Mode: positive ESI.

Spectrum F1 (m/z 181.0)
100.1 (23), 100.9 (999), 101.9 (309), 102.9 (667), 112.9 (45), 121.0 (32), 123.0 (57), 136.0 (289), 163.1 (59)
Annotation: Likely inorganic or metal-containing ion. Retention time: 16.2 min.

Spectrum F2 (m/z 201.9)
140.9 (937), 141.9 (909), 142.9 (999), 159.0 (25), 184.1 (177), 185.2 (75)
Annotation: Likely inorganic or metal-containing ion. Retention time: 6.6 min.

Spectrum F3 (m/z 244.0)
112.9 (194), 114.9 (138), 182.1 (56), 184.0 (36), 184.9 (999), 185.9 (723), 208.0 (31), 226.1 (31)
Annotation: Likely inorganic or metal-containing ion. Retention time: 7.7 min.

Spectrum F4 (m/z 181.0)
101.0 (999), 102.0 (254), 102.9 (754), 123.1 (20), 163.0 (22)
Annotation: Likely inorganic or metal-containing ion. Retention time: 17.9 min.

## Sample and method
Organism: Mus musculus
Mass spectrometer: LTQ FT
Material: trunk tissue section
Project: mouse embryo tissue section nanoDESI data dependent collection
